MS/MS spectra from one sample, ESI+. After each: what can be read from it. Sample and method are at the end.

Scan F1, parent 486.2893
strong (>30%): 187.0953 [C9H15O4+]
medium (5-30%): 231.1213 [C11H19O5+] 275.1473 355.2570 169.0849 [C9H13O3+] 133.0850 [C6H13O3+] 89.0589 [C4H9O2+] 114.0905 319.1731 242.1737 [C13H24NO3+] 259.1998
weak (<5%): 143.0694 468.3076 451.2513 363.1977 177.1113 201.1107 228.1582 372.2837 327.1976
C21H44NO11+; most likely C21H40O11 as [M+NH4]+. No structure assigned. This scan alone may not settle the call. RT 4.8 min.
Candidates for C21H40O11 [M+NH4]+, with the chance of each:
  13% O=C(O)CCCCCC(=O)OCCOCCOCCOCCOCCOCCOCCO (in silico)
  87% something else

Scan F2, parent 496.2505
strong (>30%): 496.2477 [precursor]
medium (5-30%): 308.1449 [C14H23NNaO5+] 280.1137 [C12H19NNaO5+] 215.1262 [C11H19O4+] 286.1629 [C14H24NO5+] 294.1289 [C13H21NNaO5+] 322.1597 [C15H25NNaO5+] 266.0988 [C11H17NNaO5+]
weak (<5%): 300.1778 [C15H26NO5+] 229.1417 [C12H21O4+] 272.1466 [C13H22NO5+] 201.1109 [C10H17O4+] 285.1678 [C15H25O5+] 227.1277 479.9912 389.8658 99.0424 239.1028 469.9633 138.1715 109.1004 [C8H13+] 119.8787 85.9043 286.9301 439.8089 66.0983 197.9115 89.0831
Best ion formula, uncertain: C23H39NNaO9+. Another ion of the same compound would help confirm this. RT 7.0 min.

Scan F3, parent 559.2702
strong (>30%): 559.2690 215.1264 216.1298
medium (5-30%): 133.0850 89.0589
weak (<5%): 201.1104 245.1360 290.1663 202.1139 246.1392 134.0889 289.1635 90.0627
Small ions: 133.0850 C6H13O3+, 89.0589 C4H9O2+. RT 6.5 min.

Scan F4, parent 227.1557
strong (>30%): 135.1160 [C10H15+ (C4H9Cl lost)] 171.0925 [C10H16Cl+ (C4H8 lost)] 191.1783 [C14H23+ (HCl lost)]
medium (5-30%): 227.1553 [precursor] 129.0457 [C7H10Cl+ (C7H14 lost)] 95.0848 [C7H11+] 209.1637 151.1472 [C11H19+ (C3H5Cl lost)] 149.1315 [C11H17+ (C3H7Cl lost)] 121.1004 [C9H13+] 185.1080 [C11H18Cl+ (C3H6 lost)] 107.0847 [C8H11+]
weak (<5%): 157.0770 83.0848 77.0145 57.0693 123.1160 143.0619 114.0907 115.0304 109.1005
Best ion formula, uncertain: C14H24Cl+. RT 10.1 min.

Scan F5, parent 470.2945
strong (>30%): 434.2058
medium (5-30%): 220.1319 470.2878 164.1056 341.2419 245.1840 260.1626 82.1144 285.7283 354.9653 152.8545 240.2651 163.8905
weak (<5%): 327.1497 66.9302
Ion formula C21H44NO10+; adduct and structure open. This scan alone may not settle the call. RT 6.4 min.

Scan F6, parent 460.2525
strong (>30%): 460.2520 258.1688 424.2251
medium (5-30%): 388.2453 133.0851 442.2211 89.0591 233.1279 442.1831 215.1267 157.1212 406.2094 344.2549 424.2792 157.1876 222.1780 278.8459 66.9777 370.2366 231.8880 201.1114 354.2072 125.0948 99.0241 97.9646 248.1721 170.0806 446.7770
Small ions: 170.0806 C8H12NO3+, 157.1212 C9H17O2+, 133.0851 C6H13O3+, 89.0591 C4H9O2+. Often a marker: 133.0851 (polyethylene glycol unit), 89.0591 (polyethylene glycol unit); isomers are possible. RT 6.6 min.

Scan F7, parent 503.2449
strong (>30%): 503.2429 [precursor]
medium (5-30%): 319.1345 [C12H24NaO8+]
weak (<5%): 445.2381 [C20H38NaO9+ (C2H2O2 lost)] 320.1377 471.2218 446.2419
Best ion formula, uncertain: C22H40NaO11+. Class: Carboxylic acids and derivatives. RT 7.1 min.

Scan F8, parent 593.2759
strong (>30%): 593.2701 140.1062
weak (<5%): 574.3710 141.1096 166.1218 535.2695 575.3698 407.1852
Small ions: 166.1218 C10H16NO+, 140.1062 C8H14NO+. RT 5.2 min.

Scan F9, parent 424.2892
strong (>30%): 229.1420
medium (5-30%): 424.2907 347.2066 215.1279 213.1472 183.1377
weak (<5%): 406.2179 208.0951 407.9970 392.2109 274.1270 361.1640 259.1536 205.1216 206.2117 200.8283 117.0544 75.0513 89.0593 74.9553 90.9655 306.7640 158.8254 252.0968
Tentative formulas, best first: C20H42NO8+ (score 0.49, explains 46%). RT 6.8 min.

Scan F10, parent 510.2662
strong (>30%): 510.2643 [precursor] 294.1296 [C13H21NNaO5+] 280.1140 [C12H19NNaO5+]
medium (5-30%): 308.1451 [C14H23NNaO5+] 300.1790 [C15H26NO5+] 286.1635 [C14H24NO5+] 229.1420 [C12H21O4+]
weak (<5%): 322.1607 [C15H25NNaO5+] 215.1268 [C11H19O4+] 295.1341 241.1783 281.1168 309.1490
C24H41NNaO9+; most likely C24H41NO9 as [M+Na]+. No structure assigned. RT 8.2 min.

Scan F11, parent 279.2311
strong (>30%): 279.2312 [precursor]
medium (5-30%): 95.0847 [C7H11+] 81.0692 [C6H9+] 109.1003 [C8H13+] 137.1316 [C10H17+] 261.2225 123.1159 [C9H15+] 173.1314 261.1450 233.1528 135.1159 [C10H15+] 121.1003 [C9H13+] 219.1362 67.0535 [C5H7+] 209.1530 [C13H21O2+ (C5H10 lost)] 151.1471 [C11H19+] 237.1283 195.1371 [C12H19O2+ (C6H12 lost)] 243.2094 [C18H27+ (2 H2O lost)] 149.1316 [C11H17+] 147.1160 [C11H15+] 251.1407 163.1110 [C11H15O+] 191.1423 [C13H19O+ (C5H12O lost)]
weak (<5%): 159.1157 107.0850 [C8H11+] 133.1006 [C10H13+] 187.1472
Ion formula C18H31O2+; adduct and structure open. Class: Fatty Acyls. RT 7.3 min.

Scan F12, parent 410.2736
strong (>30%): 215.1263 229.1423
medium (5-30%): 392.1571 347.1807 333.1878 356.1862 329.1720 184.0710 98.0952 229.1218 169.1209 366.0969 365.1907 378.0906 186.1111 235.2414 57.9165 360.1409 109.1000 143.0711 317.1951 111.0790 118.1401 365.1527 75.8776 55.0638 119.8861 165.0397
Small ions: 165.0397 C6H5N4O2+, 109.1000 C8H13+, 98.0952 C6H12N+. Tentative formulas, best first: C19H40NO8+ (score 0.18, explains 37%). RT 6.1 min.

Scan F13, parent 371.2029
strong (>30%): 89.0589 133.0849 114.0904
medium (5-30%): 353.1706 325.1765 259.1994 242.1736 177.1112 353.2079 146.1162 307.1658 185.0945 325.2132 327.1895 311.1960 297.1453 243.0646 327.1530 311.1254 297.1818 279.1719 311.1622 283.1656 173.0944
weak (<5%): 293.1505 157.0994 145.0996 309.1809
Small ions: 133.0849 C6H13O3+, 89.0589 C4H9O2+. Often a marker: 133.0849 (polyethylene glycol unit), 89.0589 (polyethylene glycol unit); isomers are possible. RT 7.4 min.

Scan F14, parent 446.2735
strong (>30%): 258.1689 [C13H24NO4+] 125.0618 335.8293 271.1766 380.2979
Best ion formula, uncertain: C22H40NO8+. Another ion of the same compound would help confirm this. RT 6.1 min.

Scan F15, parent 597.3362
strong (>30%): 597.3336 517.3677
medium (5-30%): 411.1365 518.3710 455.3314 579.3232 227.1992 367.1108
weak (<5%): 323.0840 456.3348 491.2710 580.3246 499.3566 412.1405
Losses from the precursor: H2O to 579.3232, HPO3 to 517.3677. RT 9.8 min.

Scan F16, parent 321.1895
strong (>30%): 215.1263 [C11H19O4+]
medium (5-30%): 303.1818 257.1527 303.1558 275.1621 261.1456 285.1472 259.1504 243.1358
weak (<5%): 275.1235 303.1211 257.1158 289.1180 247.1074 229.1212 261.1064 285.1115 187.1090 247.1315 125.0951 173.0942 233.1133 239.1419 171.1166 175.1109 231.1368 219.1010 231.1003
Best ion formula, uncertain: C15H29O7+. RT 5.3 min.

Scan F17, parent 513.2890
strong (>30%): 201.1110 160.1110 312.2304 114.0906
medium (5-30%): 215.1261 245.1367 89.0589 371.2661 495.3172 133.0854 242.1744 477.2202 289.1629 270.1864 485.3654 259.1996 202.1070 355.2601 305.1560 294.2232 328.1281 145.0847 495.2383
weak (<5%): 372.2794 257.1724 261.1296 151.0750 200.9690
Ion formula C23H45O12+; adduct and structure open. Another ion of the same compound would help confirm this. RT 5.0 min.

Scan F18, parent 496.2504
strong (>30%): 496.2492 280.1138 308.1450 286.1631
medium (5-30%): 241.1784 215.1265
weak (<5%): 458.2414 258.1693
Tentative formulas, best first: C23H39NNaO9+ (score 0.46, explains 94%). RT 7.7 min.

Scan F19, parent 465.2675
strong (>30%): 201.1108 [C10H17O4+] 245.1365 [C12H21O5+]
medium (5-30%): 183.1004 [C10H15O3+] 289.1630 [C14H25O6+] 215.1262 [C11H19O4+] 433.3036 89.0589 [C4H9O2+] 259.1523 [C13H23O5+] 303.1794 [C15H27O6+] 133.0852 [C6H13O3+] 159.1485 227.1259 [C12H19O4+] 175.0956 [C8H15O4+] 111.0796 [C7H11O+] 271.1516 [C14H23O5+] 415.2930
weak (<5%): 83.0848 [C6H11+] 161.1272 315.1789 [C16H27O6+] 99.0434 [C5H7O2+] 421.1794 333.1903 157.0843 128.1062 447.1488 165.0902 137.0947 447.1954
C22H41O10+; most likely C22H40O10 as [M+H]+. No structure assigned. RT 5.3 min.
Candidates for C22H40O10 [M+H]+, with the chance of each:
  10% O=C1CCCCCCC(=O)OCCOCCOCCOCCOCCOCCOCCO1 (in silico)
  90% something else

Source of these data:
Source given for the study: environmental samples
Mass spectrometer: LTQ Orbitrap Elite
Study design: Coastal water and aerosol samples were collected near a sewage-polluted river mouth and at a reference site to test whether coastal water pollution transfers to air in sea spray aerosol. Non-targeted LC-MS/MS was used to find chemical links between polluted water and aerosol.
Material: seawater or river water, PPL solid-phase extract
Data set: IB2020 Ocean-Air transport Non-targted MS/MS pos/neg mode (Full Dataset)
